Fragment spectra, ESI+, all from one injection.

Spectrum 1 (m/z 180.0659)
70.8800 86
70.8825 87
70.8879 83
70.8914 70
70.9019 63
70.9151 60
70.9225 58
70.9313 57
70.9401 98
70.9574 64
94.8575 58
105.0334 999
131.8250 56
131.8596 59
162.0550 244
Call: [M+H]+ of C9H9NO3; probably Hippuric acid, O=C(O)CNC(=O)c1ccccc1 or a near isomer. Class: Benzene and substituted derivatives. Confidence 0.71. Elutes at 3 s.
Structure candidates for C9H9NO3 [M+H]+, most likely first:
- Hippuric acid, O=C(O)CNC(=O)c1ccccc1: 37%
- not listed: 63%
Annotated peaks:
- 105.0334: C7H5O+ (C2H5NO2 lost)
- 162.0550: C9H8NO2+ (H2O lost)

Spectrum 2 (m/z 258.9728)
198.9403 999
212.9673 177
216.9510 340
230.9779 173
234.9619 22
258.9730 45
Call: Reads as inorganic or metal-containing ion. Confidence 0.80. Elutes at 50 s.

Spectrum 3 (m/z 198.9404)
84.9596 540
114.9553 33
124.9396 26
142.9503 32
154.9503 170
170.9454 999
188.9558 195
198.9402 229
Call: Reads as inorganic or metal-containing ion. Confidence 0.80. Elutes at 52 s.

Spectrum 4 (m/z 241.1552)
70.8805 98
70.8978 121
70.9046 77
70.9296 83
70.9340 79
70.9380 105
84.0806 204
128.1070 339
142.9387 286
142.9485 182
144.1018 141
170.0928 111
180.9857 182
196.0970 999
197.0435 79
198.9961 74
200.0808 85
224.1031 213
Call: Tentative composition C12H21N2O3+. A better scan would help confirm this. Confidence 0.87. Elutes at 70 s.
Annotated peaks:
- 84.0806: C5H10N+
- 128.1070: C7H14NO+
- 144.1018: C7H14NO2+ (C5H7NO lost)
- 196.0970: C10H14NO3+ (C2H7N lost)

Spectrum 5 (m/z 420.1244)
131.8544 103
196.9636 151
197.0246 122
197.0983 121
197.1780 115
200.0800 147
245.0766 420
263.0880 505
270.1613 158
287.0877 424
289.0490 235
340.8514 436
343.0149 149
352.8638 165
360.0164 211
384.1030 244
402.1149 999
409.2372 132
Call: Neutral losses: 2 H2O to 384.1030. Formula: undetermined. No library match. Elutes at 83 s.

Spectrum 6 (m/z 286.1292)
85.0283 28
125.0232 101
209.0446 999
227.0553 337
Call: Neutral losses: C3H9N to 227.0553. Candidate ion formulas, none certain: C13H20NO6+, score 0.42. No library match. Elutes at 90 s.

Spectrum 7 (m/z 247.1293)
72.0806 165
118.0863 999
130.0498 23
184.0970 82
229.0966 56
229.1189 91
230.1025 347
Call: Tentatively gamma-glutamylvaline, CC(C)C(NC(=O)CCC(N)C(=O)O)C(=O)O (C10H18N2O5, [M+H]+). Class: Carboxylic acids and derivatives. Confidence 0.52. Elutes at 117 s.
Structure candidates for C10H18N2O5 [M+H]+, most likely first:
- gamma-glutamylvaline, CC(C)C(NC(=O)CCC(N)C(=O)O)C(=O)O: 52%
- 2-amino-5-[[(1S)-1-carboxybutyl]amino]-5-oxopentanoic acid, CCCC(NC(=O)CCC(N)C(=O)O)C(=O)O: 8%
- not listed: 40%
Annotated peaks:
- 72.0806: C4H10N+
- 118.0863: C5H12NO2+
- 184.0970: C9H14NO3+ (CH5NO2 lost)
- 230.1025: C10H16NO5+ (NH3 lost)

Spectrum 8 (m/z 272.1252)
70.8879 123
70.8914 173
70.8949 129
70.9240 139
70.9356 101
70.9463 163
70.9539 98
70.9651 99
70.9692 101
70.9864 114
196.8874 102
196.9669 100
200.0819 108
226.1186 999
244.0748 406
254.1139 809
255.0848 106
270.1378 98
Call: Tentative composition C14H19NNaO3+. Elutes at 119 s.

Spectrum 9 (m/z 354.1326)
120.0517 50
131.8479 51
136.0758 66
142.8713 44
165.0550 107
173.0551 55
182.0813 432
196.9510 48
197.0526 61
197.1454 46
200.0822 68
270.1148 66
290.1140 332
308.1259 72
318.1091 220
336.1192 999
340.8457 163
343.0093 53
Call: Tentative composition C20H20NO5+. Elutes at 129 s.

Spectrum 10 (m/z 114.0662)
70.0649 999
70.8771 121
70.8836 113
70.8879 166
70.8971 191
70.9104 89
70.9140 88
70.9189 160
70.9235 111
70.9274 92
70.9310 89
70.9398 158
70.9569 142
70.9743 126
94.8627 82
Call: Ion C4H8N3O+, likely [M+H]+ of C4H7N3O; structure open. Much of the strong signal is not assigned to this ion. Elutes at 151 s.

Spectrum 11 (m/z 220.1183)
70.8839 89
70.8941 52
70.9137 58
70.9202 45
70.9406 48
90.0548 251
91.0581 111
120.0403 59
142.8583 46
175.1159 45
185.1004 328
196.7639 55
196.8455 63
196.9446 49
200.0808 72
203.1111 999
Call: Tentative composition C9H18NO5+. A better scan would help confirm this. Much of the strong signal is not assigned to this ion. Elutes at 161 s.

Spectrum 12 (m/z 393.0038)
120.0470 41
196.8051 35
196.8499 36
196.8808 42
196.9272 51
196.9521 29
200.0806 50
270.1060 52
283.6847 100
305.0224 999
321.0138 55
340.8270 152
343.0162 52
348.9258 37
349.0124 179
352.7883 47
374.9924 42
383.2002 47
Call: Tentative composition C17H11Cl2N2O5+. Elutes at 163 s.

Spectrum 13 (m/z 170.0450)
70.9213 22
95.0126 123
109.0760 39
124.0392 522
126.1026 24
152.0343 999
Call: Likely N-(2-furoyl)glycine, O=C(O)CNC(=O)c1ccco1 (C7H7NO4, [M+H]+). Confidence 0.76. Elutes at 172 s.
Structure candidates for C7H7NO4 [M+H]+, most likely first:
- N-(2-furoyl)glycine, O=C(O)CNC(=O)c1ccco1: 76%
- not listed: 24%
Annotated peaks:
- 95.0126: C5H3O2+ (C2H5NO2 lost)
- 124.0392: C6H6NO2+ (CH2O2 lost)
- 152.0343: C7H6NO3+ (H2O lost)

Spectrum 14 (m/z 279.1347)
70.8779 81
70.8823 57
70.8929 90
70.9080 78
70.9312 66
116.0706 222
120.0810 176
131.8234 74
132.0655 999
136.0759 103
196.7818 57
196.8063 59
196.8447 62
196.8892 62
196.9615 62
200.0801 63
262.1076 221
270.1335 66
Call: Ion C14H19N2O4+, likely [M+H]+ of C14H18N2O4; structure open. A better scan would help confirm this. Confidence 0.75. Elutes at 176 s.
Structure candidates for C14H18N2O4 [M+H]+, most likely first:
- NC(Cc1ccccc1)C(=O)N1CC(O)CC1C(=O)O: 33%
- alpha-ribazole, Cc1cc2ncn(C3OC(CO)C(O)C3O)c2cc1C: 3%
- not listed: 64%
Annotated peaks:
- 116.0706: C5H10NO2+
- 120.0810: C8H10N+
- 132.0655: C5H10NO3+
- 136.0759: C8H10NO+
- 262.1076: C14H16NO4+ (NH3 lost)

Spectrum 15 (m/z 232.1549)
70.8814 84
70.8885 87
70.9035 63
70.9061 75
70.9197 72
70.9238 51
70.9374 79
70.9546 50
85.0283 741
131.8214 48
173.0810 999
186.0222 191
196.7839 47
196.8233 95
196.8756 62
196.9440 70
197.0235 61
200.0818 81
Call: Tentative composition C11H22NO4+. A better scan would help confirm this. Confidence 0.70. Elutes at 182 s.
Annotated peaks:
- 85.0283: C4H5O2+
- 173.0810: C8H13O4+ (C3H9N lost)

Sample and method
Species: Homo sapiens
Acquired on: LTQ Orbitrap
Study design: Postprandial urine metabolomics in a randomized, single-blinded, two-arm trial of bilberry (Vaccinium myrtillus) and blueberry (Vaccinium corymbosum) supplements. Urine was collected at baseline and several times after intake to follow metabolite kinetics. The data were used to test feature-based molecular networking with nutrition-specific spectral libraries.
Time: 24 h
Material: urine
Method: positive ionization, DDA, LTQ Orbitrap
Treatment: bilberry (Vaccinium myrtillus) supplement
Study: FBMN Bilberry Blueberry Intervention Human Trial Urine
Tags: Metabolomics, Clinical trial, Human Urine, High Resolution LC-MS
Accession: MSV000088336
